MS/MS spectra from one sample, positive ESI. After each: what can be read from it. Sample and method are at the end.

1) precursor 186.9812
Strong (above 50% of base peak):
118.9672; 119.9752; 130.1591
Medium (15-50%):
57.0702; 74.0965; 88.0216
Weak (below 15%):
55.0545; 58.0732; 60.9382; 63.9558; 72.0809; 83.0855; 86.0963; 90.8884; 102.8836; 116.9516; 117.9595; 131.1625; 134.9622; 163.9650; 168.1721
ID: Reads as inorganic or metal-containing ion. This scan alone may not settle the call. Estimated probability 0.78. It comes off at 370 s.

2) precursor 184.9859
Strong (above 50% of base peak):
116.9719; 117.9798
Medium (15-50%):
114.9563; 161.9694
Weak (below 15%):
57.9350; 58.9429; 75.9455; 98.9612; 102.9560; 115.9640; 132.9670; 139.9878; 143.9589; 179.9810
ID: Reads as inorganic or metal-containing ion. Estimated probability 0.80. It comes off at 371 s.

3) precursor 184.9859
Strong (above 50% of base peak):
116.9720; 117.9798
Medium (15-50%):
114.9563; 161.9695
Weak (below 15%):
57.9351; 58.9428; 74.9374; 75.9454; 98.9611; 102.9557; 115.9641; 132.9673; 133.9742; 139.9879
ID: Reads as inorganic or metal-containing ion. Estimated probability 0.80. It comes off at 378 s.

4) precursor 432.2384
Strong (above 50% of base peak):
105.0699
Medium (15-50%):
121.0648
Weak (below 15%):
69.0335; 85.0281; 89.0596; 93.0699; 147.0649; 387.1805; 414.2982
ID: Ion formula probably C24H34NO6+. Estimated probability 0.85. It comes off at 379 s.
Peaks: 69.0335 = C4H5O+; 93.0699 = C7H9+; 105.0699 = C8H9+; 121.0648 = C8H9O+; 147.0649 = C6H11O4+; 387.1805 = C22H27O6+ (C2H7N lost)

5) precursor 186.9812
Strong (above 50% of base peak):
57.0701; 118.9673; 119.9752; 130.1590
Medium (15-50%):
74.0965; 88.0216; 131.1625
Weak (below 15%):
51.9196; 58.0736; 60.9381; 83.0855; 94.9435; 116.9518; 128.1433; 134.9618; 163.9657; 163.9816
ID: Reads as inorganic or metal-containing ion. This scan alone may not settle the call. Estimated probability 0.78. It comes off at 380 s.

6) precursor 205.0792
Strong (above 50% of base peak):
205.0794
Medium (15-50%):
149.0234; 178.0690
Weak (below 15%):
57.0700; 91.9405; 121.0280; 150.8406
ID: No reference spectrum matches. No confident formula. Precursor loses HCN to 178.0690. It comes off at 381 s.

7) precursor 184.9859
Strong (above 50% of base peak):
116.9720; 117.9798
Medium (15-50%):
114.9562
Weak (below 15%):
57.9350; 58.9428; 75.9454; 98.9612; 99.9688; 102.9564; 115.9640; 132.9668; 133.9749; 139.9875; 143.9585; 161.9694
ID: Reads as inorganic or metal-containing ion. Estimated probability 0.80. It comes off at 382 s.

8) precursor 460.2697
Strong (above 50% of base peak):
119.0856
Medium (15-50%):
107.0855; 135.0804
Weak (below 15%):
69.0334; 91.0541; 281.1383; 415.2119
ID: Ion formula probably C26H38NO6+. This scan alone may not settle the call. Estimated probability 0.70. It comes off at 384 s.
Peaks: 69.0334 = C4H5O+; 107.0855 = C8H11+; 119.0856 = C9H11+; 135.0804 = C9H11O+; 415.2119 = C24H31O6+ (C2H7N lost)

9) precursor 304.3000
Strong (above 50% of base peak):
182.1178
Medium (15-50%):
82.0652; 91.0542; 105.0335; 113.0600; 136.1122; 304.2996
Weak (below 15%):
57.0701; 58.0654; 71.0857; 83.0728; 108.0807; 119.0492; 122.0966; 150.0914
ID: Composition C21H38N+; not identified further. This scan alone may not settle the call. It comes off at 386 s.

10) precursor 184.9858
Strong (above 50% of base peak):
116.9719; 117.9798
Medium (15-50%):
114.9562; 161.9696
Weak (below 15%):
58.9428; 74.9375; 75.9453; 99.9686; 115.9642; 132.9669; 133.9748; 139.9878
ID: Reads as inorganic or metal-containing ion. Estimated probability 0.80. It comes off at 387 s.

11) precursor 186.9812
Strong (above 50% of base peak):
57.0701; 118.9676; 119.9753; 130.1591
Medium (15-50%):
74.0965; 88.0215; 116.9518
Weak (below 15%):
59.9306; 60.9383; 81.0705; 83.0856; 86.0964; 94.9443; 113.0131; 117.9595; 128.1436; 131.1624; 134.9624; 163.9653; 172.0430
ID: Reads as inorganic or metal-containing ion. This scan alone may not settle the call. Estimated probability 0.78. It comes off at 388 s.

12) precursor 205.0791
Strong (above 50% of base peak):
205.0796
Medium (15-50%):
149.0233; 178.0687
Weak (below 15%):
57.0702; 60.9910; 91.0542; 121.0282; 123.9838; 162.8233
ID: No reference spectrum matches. No confident formula. Precursor loses HCN to 178.0687. Low-mass fragments fit 91.0542 C7H7+. It comes off at 389 s.

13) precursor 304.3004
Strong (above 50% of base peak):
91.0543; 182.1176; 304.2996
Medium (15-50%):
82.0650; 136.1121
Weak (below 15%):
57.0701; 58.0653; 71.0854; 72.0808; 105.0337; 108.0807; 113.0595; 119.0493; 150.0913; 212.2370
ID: C21H38N+; most likely C21H38N as [M]+. No structure assigned. This scan alone may not settle the call. Estimated probability 0.84. It comes off at 389 s.
Chance of each structure for C21H38N [M]+: Benzododecinium, CCCCCCCCCCCC[N+](C)(C)Cc1ccccc1 30%; benzyl-dodecan-2-yl-dimethylazanium, CCCCCCCCCCC(C)[N+](C)(C)Cc1ccccc1 5%; other 65%
Peaks: 57.0701 = C4H9+; 58.0653 = C3H8N+; 71.0854 = C5H11+; 72.0808 = C4H10N+; 82.0650 = C5H8N+; 91.0543 = C7H7+; 108.0807 = C7H10N+ (C14H28 lost); 136.1121 = C9H14N+ (C12H24 lost); 212.2370 = C14H30N+ (C7H8 lost); 304.2996 = C21H38N+ precursor

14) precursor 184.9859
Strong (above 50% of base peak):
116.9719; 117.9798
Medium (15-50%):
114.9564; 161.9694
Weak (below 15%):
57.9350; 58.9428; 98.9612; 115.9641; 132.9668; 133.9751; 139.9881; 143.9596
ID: Reads as inorganic or metal-containing ion. Estimated probability 0.80. It comes off at 391 s.

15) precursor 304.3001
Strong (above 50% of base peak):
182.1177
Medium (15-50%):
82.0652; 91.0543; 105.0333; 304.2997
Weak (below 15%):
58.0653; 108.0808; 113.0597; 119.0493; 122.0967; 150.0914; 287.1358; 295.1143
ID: Composition C21H38N+; not identified further. This scan alone may not settle the call. It comes off at 393 s.

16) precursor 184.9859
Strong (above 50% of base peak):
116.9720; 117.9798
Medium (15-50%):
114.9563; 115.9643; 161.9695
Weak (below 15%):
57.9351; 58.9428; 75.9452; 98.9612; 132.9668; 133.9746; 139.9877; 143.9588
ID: Reads as inorganic or metal-containing ion. Estimated probability 0.80. It comes off at 394 s.

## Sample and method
Source: Homo sapiens
MS platform: Q Exactive
This injection: clinical group: cystic fibrosis; treatment: after Trikafta
Data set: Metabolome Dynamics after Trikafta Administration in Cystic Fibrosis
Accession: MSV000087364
